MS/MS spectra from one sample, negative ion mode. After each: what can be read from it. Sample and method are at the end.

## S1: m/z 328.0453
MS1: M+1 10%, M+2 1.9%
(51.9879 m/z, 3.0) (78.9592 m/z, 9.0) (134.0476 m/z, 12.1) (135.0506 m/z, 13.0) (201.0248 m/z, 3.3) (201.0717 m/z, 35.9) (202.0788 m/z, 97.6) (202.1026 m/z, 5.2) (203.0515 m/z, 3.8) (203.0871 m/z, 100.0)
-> Tentative composition C10H11N5O6P-. This ion alone may not settle the call. Some main peaks are unassigned, so the spectrum may be mixed. Observed at 2.9 min. Energy setting: 40.

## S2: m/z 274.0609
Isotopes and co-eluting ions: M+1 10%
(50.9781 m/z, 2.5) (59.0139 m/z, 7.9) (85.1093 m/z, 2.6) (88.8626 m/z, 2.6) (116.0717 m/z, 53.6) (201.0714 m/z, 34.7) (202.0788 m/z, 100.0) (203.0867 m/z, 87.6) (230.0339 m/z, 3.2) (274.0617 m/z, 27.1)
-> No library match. No formula scored well. Low-mass fragments fit 116.0717 C5H10NO2-, 59.0139 C2H3O2-. Observed at 2.8 min. Energy setting: 40.

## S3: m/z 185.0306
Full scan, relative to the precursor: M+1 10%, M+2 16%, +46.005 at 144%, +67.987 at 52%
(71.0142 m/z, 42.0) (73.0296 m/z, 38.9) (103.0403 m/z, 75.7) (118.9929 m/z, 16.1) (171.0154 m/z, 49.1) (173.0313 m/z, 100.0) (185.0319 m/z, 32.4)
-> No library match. No formula scored well. Observed at 2.8 min. Energy setting: 40.

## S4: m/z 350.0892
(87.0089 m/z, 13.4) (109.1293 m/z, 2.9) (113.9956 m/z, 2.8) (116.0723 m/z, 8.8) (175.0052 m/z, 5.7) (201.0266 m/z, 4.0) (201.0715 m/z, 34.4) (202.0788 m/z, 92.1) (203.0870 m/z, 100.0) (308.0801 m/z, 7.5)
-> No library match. Tentative formulas, best first: C17H20NO3S2- 0.71. The first would be C17H21NO3S2 as [M-H]-. Assuming C17H20NO3S2-: assigned ions: 116.0723 C5H10NO2-, 87.0089 C3H3O3-. Observed at 2.9 min. Energy setting: 40.

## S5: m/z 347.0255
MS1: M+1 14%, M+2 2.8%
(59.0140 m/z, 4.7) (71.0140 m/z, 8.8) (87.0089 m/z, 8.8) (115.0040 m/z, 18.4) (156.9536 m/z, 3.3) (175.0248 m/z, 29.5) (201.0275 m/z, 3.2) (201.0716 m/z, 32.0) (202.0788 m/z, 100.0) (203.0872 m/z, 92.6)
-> Ion formula C12H11O12-; adduct and structure open. This ion alone may not settle the call. Some main peaks are unassigned, so the spectrum may be mixed. Observed at 2.9 min. Energy setting: 40.

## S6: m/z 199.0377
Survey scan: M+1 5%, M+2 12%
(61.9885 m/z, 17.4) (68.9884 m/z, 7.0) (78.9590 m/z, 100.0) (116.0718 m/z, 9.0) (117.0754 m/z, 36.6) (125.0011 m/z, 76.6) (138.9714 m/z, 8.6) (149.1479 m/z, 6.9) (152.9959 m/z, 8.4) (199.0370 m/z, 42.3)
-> Tentative composition C5H12O6P-. (p = 0.74). Observed at 2.8 min. Energy setting: 40.
Peaks: m/z 78.9590 O3P-; m/z 125.0011 C2H6O4P- (C3H6O2 lost); m/z 152.9959 C3H6O5P- (C2H6O lost); m/z 199.0370 C5H12O6P- (precursor)

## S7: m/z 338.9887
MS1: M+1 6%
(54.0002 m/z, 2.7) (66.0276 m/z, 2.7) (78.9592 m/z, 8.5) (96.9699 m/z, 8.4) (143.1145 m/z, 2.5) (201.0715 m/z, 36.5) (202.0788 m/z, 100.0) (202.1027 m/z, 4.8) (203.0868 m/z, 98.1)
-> Tentative composition C6H13O12P2-. Some main peaks are unassigned, so the spectrum may be mixed. Observed at 2.9 min. Energy setting: 50.

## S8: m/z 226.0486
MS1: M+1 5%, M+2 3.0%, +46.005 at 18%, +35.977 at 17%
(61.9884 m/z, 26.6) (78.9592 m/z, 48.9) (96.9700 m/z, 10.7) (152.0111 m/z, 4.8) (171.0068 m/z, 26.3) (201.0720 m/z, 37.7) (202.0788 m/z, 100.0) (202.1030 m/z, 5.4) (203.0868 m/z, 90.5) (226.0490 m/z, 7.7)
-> Tentative composition C6H13NO6P-. Some main peaks are unassigned, so the spectrum may be mixed. Observed at 2.9 min. Energy setting: 40.

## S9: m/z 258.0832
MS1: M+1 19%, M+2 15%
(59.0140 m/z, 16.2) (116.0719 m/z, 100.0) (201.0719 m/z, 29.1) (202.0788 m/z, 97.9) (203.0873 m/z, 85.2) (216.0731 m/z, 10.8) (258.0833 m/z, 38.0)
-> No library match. No formula scored well. Neutral losses: C2H2O to 216.0731. Low-mass fragments fit 59.0140 C2H3O2-. Observed at 2.8 min. Energy setting: 40.

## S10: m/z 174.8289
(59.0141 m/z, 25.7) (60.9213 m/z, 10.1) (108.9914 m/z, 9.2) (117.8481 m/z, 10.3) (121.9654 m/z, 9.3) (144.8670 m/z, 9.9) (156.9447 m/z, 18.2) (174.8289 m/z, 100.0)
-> Reads as inorganic or metal-containing ion. (p = 0.65) The spectrum may be mixed. Observed at 2.8 min. Energy setting: 40.

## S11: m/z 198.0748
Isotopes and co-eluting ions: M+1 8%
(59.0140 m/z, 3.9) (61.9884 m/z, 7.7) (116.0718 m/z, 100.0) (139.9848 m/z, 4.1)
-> Ion C7H13NNaO4-, likely [M-H+HCOONa]- of C6H13NO2; structure open. This ion alone may not settle the call. (p = 0.78). Observed at 2.8 min. Energy setting: 40.
Peaks: m/z 116.0718 C5H10NO2- (C2H3NaO2 lost)

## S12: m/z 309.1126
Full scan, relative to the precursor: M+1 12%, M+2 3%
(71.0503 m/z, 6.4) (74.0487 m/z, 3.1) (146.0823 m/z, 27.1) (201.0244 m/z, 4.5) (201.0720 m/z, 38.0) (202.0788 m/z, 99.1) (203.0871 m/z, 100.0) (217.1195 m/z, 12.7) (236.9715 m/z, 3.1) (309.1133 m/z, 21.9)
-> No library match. No formula scored well. Low-mass fragments fit 146.0823 C6H12NO3-, 71.0503 C4H7O-. Observed at 2.7 min. Energy setting: 40.

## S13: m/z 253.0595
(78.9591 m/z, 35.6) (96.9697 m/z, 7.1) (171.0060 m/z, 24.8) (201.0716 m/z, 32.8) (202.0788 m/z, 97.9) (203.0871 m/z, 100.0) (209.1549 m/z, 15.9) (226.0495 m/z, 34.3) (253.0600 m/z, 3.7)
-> Tentative composition C7H14N2O6P-. Some main peaks are unassigned, so the spectrum may be mixed. The spectrum may be mixed. Observed at 2.9 min. Energy setting: 40.

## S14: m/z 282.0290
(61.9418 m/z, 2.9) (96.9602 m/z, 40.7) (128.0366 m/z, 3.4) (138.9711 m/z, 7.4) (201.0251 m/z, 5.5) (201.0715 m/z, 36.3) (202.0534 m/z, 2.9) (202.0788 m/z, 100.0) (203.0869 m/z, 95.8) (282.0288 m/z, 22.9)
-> Likely calcium adduct ion: CaC10H12NO6-. (p = 0.62). Observed at 2.8 min. Energy setting: 40.

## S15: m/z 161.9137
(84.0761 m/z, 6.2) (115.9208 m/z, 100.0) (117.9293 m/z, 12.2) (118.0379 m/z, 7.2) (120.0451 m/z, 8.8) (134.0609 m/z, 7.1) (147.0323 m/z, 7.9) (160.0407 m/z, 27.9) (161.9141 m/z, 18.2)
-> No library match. No formula scored well. The spectrum may be mixed. Observed at 2.9 min. Energy setting: 40.

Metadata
MS platform: Thermo Orbitrap Exploris 120
Run type: pooled QC
This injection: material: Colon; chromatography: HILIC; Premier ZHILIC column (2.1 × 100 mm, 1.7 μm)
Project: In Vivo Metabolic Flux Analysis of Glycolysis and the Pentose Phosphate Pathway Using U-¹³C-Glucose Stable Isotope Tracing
